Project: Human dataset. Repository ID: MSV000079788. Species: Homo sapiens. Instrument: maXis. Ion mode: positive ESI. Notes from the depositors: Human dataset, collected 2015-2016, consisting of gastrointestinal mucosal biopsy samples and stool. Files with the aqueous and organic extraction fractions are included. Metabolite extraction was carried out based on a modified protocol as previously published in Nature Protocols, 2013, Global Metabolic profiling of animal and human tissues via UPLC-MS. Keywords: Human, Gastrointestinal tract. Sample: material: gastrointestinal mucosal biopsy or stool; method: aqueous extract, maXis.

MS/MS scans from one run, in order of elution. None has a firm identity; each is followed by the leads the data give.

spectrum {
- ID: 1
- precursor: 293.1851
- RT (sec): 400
107.049:59 "C7H7O+"
108.080:21 "C7H10N+"
121.065:100 "C8H9O+"
132.085:12
147.082:18
147.117:16 "C11H15+"
149.059:19 "C9H9O2+"
149.093:15
150.063:17
173.058:19
184.113:11
185.132:16 "C14H17+"
219.116:11
220.118:14
225.124:15 "C11H17N2O3+ (C5H8 lost)"
239.136:13
250.120:11
280.125:12
}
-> Likely formula C16H24N2O3 ([M+H]+, ion C16H25N2O3+).

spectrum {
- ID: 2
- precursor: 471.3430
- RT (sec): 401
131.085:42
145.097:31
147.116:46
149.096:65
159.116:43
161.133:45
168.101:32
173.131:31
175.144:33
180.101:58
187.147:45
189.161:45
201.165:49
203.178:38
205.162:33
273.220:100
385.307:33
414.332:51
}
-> Ion formula probably C30H47O4+. This scan alone may not settle the call.

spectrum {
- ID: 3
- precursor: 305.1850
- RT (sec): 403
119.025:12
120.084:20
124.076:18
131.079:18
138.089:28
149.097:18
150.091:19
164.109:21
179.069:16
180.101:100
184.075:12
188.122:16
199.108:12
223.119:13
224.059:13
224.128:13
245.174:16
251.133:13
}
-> Likely formula C17H24N2O3 ([M+H]+, ion C17H25N2O3+). Much of the strong signal is not assigned to this ion.

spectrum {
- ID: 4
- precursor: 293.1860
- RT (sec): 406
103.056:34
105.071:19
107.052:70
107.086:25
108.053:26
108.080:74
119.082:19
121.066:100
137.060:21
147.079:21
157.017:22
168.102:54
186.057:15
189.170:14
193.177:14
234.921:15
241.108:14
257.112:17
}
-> Ion formula probably C16H25N2O3+. This scan alone may not settle the call.

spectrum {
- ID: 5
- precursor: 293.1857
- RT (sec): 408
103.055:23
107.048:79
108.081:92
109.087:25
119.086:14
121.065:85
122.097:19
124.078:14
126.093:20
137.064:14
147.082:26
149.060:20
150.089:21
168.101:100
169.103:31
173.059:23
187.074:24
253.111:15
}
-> Ion formula probably C16H25N2O3+.

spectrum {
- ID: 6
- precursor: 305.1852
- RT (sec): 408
84.097:6
120.085:17
121.088:8
124.084:7
126.089:9
138.092:15 "C8H12NO+"
147.079:7 "C10H11O+"
148.068:10
149.094:7
171.118:7
180.102:100 "C10H14NO2+"
181.105:23
198.095:12
211.148:10 "C16H19+ (CH6N2O3 lost)"
228.099:7
243.151:14
266.159:10
275.106:7
}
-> Likely formula C17H24N2O3 ([M+H]+, ion C17H25N2O3+).

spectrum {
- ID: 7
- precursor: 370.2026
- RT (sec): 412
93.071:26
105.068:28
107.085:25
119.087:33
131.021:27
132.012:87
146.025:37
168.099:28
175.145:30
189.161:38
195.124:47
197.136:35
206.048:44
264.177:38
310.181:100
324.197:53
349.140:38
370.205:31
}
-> Ion formula probably C19H32NO4S+. This scan alone may not settle the call.

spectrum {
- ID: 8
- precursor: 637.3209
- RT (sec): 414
168.105:4
180.101:19 "C10H14NO2+"
285.159:3
345.143:100 "C18H21N2O5+"
346.146:25
347.149:5
}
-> Ion formula probably C34H45N4O8+.

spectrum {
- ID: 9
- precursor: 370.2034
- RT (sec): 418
105.068:20
119.085:14 "C9H11+"
132.012:100 "C4H6NO2S+"
135.028:11
146.028:13 "C5H8NO2S+"
160.040:15 "C9H6NO2+"
161.135:15
163.148:14 "C12H19+"
180.102:13 "C10H14NO2+"
189.161:12
192.032:11 "C6H10NO4S+"
195.124:11 "C11H17NO2+•"
221.133:13 "C17H17+"
264.180:34
310.180:53
324.199:35 "C18H30NO2S+ (CH2O2 lost)"
325.207:12 "C18H31NO2S+•"
370.207:39 "C19H32NO4S+ precursor"
}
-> Ion formula probably C19H32NO4S+.

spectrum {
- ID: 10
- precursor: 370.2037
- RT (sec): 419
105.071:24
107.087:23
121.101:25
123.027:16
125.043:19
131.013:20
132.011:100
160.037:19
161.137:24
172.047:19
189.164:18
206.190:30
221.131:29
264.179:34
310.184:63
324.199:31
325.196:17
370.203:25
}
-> Ion formula probably C19H32NO4S+.

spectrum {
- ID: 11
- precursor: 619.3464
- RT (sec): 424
148.072:14
180.101:14 "C10H14NO2+"
202.084:64 "C10H13NNaO2+"
203.087:8
315.168:100 "C16H24N2NaO3+"
316.170:18
327.167:28
328.169:6
477.989:5
540.005:10
558.014:4
619.344:21 "C33H48N4NaO6+ precursor"
}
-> Likely Stercobilinogen, CCC1C(=O)NC(Cc2[nH]c(Cc3[nH]c(CC4NC(=O)C(C)C4CC)c(C)c3CCC(=O)O)c(CCC(=O)O)c2C)C1C (C33H48N4O6, [M+Na]+).
Possible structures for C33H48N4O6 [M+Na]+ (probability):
Stercobilinogen, CCC1C(=O)NC(Cc2[nH]c(Cc3[nH]c(CC4NC(=O)C(C)C4CC)c(C)c3CCC(=O)O)c(CCC(=O)O)c2C)C1C (0.71)
other (0.29)

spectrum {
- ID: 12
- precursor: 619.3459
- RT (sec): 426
148.073:12 "C7H11NNaO+"
180.102:7 "C10H14NO2+"
202.084:59 "C10H13NNaO2+"
203.087:7
315.167:100
316.170:17
327.168:28 "C17H24N2NaO3+"
328.169:6
393.970:4
413.978:3
455.987:3
475.995:4
477.986:6
540.005:13
558.014:6
619.344:20 "C33H48N4NaO6+ precursor"
}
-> Likely Stercobilinogen, CCC1C(=O)NC(Cc2[nH]c(Cc3[nH]c(CC4NC(=O)C(C)C4CC)c(C)c3CCC(=O)O)c(CCC(=O)O)c2C)C1C (C33H48N4O6, [M+Na]+).
Possible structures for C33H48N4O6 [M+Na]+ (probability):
Stercobilinogen, CCC1C(=O)NC(Cc2[nH]c(Cc3[nH]c(CC4NC(=O)C(C)C4CC)c(C)c3CCC(=O)O)c(CCC(=O)O)c2C)C1C (0.71)
other (0.29)

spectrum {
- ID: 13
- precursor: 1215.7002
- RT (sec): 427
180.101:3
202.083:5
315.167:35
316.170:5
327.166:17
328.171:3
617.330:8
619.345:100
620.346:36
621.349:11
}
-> Ion formula probably C66H96N8NaO12+. Much of the strong signal is not assigned to this ion.

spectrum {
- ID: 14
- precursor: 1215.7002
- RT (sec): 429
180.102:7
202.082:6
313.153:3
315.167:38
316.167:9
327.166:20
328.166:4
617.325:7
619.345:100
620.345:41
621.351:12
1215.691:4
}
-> Ion formula probably C66H96N8NaO12+. Much of the strong signal is not assigned to this ion.

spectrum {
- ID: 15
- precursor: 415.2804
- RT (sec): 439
107.085:20 "C8H11+"
109.101:23 "C8H13+"
118.088:18
133.100:31 "C10H13+"
135.116:60 "C10H15+"
145.101:17 "C11H13+"
147.118:39
149.132:26 "C11H17+"
159.116:17 "C12H15+"
161.133:44 "C12H17+"
175.146:40
187.146:27
215.179:25 "C16H23+"
247.164:34
357.278:100 "C24H37O2+ (H3NaO2 lost)"
358.278:31
413.257:19
415.280:61 "C24H40NaO4+ precursor"
}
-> [M+Na]+ of C24H40O4; probably ChenoDeoxyCholic acid, CC(CCC(=O)O)C1CCC2C3C(O)CC4CC(O)CCC4(C)C3CCC12C or a near isomer. Class: Steroids and steroid derivatives.
Possible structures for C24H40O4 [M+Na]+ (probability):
Deoxycholic acid, CC(CCC(=O)O)C1CCC2C3CCC4CC(O)CCC4(C)C3CC(O)C12C (0.30)
ChenoDeoxyCholic acid, CC(CCC(=O)O)C1CCC2C3C(O)CC4CC(O)CCC4(C)C3CCC12C (0.08)
CC(CCC(=O)O)C1CCC2C3CCC4CC(O)CCC4(C)C3C(O)CC12C (0.05)
CC(CCC(=O)O)C1CC(O)C2C3CCC4CC(O)CCC4(C)C3CCC12C (0.03)
other (0.54)
